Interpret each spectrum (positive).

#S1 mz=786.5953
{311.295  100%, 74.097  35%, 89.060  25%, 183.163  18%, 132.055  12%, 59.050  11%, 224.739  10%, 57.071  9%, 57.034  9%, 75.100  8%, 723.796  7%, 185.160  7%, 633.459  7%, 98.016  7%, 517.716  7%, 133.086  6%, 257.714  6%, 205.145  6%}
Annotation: Tentative composition C40H84NO13+. Confidence 0.86. RT 347 s.
Assigned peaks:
57.034 = C3H5O+
57.071 = C4H9+
59.050 = C3H7O+
89.060 = C4H9O2+
133.086 = C6H13O3+
311.295 = C20H39O2+

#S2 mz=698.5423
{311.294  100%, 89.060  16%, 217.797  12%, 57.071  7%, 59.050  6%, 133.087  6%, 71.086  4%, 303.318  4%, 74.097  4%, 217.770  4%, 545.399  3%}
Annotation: [M+NH4]+ of C36H72O11; probably CCCCCCCCCCCCCCCCCC(=O)OCCOCCOCCOCCOCCOCCOCCOCCOCCO or a near isomer. Confidence 0.71. RT 347 s.
Assigned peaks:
57.071 = C4H9+
59.050 = C3H7O+
71.086 = C5H11+
89.060 = C4H9O2+
133.087 = C6H13O3+
311.294 = C20H39O2+
Possible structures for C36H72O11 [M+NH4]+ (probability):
CCCCCCCCCCCCCCCCCC(=O)OCCOCCOCCOCCOCCOCCOCCOCCOCCO 0.71
other 0.29

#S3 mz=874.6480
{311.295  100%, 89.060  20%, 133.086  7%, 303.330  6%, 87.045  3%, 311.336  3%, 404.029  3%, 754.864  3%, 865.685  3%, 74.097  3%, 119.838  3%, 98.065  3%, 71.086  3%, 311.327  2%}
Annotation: C44H92NO15+; most likely C44H88O15 as [M+NH4]+. No structure assigned. Confidence 0.86. RT 348 s.
Assigned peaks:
89.060 = C4H9O2+
133.086 = C6H13O3+
311.295 = C20H39O2+
Possible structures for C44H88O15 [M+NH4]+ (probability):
CCCCCCCCCCCCCCCCCC(=O)OCCOCCOCCOCCOCCOCCOCCOCCOCCOCCOCCOCCOCCO (in silico) 0.22
other 0.78

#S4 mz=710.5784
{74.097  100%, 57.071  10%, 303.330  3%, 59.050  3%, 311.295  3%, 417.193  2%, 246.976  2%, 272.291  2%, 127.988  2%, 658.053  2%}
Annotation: Tentative composition C38H80NO10+. Confidence 0.70. RT 350 s.
Assigned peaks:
57.071 = C4H9+

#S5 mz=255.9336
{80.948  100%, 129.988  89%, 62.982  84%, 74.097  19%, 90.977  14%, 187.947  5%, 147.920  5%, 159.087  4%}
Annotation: Likely inorganic or metal-containing ion. Confidence 0.80. RT 357 s.

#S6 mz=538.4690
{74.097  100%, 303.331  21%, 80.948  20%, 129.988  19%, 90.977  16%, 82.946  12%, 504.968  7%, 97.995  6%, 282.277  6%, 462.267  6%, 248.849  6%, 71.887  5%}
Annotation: Tentative composition C29H64NO7+. A better scan would help confirm this. Confidence 0.62. RT 362 s.

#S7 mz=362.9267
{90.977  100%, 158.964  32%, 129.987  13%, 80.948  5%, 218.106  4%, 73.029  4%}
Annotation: Probably not a sample metabolite as such: salt cluster ion, C5H5O10Na6+. Confidence 0.94. RT 362 s.

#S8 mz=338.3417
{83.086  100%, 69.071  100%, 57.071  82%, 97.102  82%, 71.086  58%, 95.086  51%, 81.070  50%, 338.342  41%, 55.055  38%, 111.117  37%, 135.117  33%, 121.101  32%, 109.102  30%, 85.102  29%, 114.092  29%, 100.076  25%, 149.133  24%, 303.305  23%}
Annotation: C22H44NO+; most likely C22H43NO as [M+H]+. No structure assigned. Class: Fatty Acyls. Confidence 0.94. RT 366 s.
Assigned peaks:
55.055 = C4H7+
57.071 = C4H9+
69.071 = C5H9+
71.086 = C5H11+
81.070 = C6H9+
83.086 = C6H11+
85.102 = C6H13+
95.086 = C7H11+
97.102 = C7H13+
100.076 = C5H10NO+
109.102 = C8H13+
111.117 = C8H15+
114.092 = C6H12NO+
121.101 = C9H13+
135.117 = C10H15+
149.133 = C11H17+
303.305 = C22H39+ (loss of H2O + NH3)
338.342 = C22H44NO+ (precursor)

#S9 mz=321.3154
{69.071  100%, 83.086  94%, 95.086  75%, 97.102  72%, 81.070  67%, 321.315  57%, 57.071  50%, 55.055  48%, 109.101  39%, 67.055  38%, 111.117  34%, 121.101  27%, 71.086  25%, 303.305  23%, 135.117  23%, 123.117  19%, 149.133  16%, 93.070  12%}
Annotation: C22H41O+; most likely C22H42O2 as [M+H-H2O]+. No structure assigned. Confidence 0.86. RT 366 s.
Assigned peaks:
55.055 = C4H7+
57.071 = C4H9+
67.055 = C5H7+
69.071 = C5H9+
71.086 = C5H11+
81.070 = C6H9+
83.086 = C6H11+
93.070 = C7H9+
95.086 = C7H11+
97.102 = C7H13+
109.101 = C8H13+
111.117 = C8H15+
121.101 = C9H13+
123.117 = C9H15+
135.117 = C10H15+
149.133 = C11H17+
303.305 = C22H39+ (loss of H2O)
321.315 = C22H41O+ (precursor)

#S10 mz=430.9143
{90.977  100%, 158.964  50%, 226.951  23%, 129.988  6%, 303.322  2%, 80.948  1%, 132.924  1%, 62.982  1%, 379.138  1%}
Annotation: Probably not a sample metabolite as such: salt cluster ion, C6H6O12Na7+. Confidence 0.84. RT 368 s.

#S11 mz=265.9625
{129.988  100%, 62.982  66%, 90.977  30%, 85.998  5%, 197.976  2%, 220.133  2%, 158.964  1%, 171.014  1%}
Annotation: Likely inorganic or metal-containing ion. Confidence 0.80. RT 369 s.

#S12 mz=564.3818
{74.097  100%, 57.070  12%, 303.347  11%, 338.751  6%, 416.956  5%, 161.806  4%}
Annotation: By mass alone: 74.097 C4H12N+. Candidate ion formulas, none certain: C32H55NO5P+ (score 0.11, explains 42%). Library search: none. RT 370 s.

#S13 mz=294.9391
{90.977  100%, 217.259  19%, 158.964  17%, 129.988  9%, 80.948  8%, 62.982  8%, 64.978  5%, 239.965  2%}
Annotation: Likely inorganic or metal-containing ion. Confidence 0.80. RT 372 s.

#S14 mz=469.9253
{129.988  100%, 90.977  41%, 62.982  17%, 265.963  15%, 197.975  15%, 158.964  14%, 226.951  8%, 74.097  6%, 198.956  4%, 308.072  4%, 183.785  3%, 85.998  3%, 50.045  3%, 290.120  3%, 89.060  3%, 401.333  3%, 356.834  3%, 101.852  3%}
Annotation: Likely inorganic or metal-containing ion. Confidence 0.80. RT 376 s.

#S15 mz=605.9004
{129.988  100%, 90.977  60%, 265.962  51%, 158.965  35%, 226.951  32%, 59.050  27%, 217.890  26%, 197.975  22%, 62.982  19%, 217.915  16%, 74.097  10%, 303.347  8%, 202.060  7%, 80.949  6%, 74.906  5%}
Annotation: Likely inorganic or metal-containing ion. Confidence 0.80. RT 377 s.

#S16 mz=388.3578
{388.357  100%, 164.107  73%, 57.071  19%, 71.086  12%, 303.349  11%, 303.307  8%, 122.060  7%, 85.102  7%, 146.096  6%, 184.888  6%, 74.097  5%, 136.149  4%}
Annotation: C26H46NO+; most likely C26H45NO as [M+H]+. No structure assigned. Confidence 0.73. RT 377 s.
Assigned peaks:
57.071 = C4H9+
71.086 = C5H11+
74.097 = C4H12N+
85.102 = C6H13+
122.060 = C7H8NO+
146.096 = C10H12N+
164.107 = C10H14NO+
388.357 = C26H46NO+ (precursor)

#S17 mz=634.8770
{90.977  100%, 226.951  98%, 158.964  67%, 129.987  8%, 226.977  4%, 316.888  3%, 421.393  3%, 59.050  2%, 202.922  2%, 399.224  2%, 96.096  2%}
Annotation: Likely inorganic or metal-containing ion. Confidence 0.80. RT 381 s.

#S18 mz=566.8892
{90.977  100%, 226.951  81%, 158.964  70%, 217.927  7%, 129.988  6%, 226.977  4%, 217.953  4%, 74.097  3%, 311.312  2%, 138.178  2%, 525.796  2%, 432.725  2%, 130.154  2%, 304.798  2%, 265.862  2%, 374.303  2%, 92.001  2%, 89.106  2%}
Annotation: Likely inorganic or metal-containing ion. Confidence 0.80. RT 382 s.

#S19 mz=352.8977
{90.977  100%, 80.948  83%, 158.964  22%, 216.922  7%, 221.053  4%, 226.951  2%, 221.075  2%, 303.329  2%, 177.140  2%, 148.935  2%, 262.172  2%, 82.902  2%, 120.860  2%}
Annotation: Likely inorganic or metal-containing ion. Confidence 0.80. RT 384 s.

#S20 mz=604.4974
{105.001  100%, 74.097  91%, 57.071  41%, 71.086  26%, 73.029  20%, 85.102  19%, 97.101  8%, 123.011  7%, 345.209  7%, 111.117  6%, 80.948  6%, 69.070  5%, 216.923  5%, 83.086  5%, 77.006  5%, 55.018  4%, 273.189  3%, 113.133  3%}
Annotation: Tentative composition C34H70NO5S+. Confidence 0.64. RT 386 s.
Assigned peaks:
57.071 = C4H9+
69.070 = C5H9+
71.086 = C5H11+
73.029 = C3H5O2+
77.006 = C2H5OS+
83.086 = C6H11+
85.102 = C6H13+
97.101 = C7H13+
105.001 = C3H5O2S+
111.117 = C8H15+
123.011 = C3H7O3S+

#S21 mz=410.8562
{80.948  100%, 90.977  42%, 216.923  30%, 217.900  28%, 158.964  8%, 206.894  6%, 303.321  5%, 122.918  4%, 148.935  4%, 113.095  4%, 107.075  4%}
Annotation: Likely inorganic or metal-containing ion. Confidence 0.80. RT 388 s.

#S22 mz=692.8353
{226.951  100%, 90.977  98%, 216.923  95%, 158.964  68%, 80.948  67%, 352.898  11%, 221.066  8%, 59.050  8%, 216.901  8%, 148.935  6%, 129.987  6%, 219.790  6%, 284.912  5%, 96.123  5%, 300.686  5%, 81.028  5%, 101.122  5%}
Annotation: Likely inorganic or metal-containing ion. Confidence 0.80. RT 389 s.

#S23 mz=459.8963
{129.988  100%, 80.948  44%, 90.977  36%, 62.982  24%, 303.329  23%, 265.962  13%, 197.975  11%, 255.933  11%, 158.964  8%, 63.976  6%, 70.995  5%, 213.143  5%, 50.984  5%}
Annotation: Likely inorganic or metal-containing ion. Confidence 0.80. RT 390 s.

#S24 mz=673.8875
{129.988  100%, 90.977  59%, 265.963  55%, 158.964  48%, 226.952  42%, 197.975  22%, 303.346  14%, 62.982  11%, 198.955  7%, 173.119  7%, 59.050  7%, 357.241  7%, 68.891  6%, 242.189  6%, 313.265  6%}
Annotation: Likely inorganic or metal-containing ion. Confidence 0.80. RT 391 s.

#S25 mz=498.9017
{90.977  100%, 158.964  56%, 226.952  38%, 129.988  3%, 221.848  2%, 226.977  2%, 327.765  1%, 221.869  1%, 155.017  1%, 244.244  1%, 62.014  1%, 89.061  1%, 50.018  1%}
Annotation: Probably not a sample metabolite as such: salt cluster ion, C7H3O10F6Na6+. Confidence 0.96. RT 391 s.

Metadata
Source: Bacillus subtilis
This injection: treatment: asulam
Project: ChemProp2-Xenobiotic Metabolism
Accession: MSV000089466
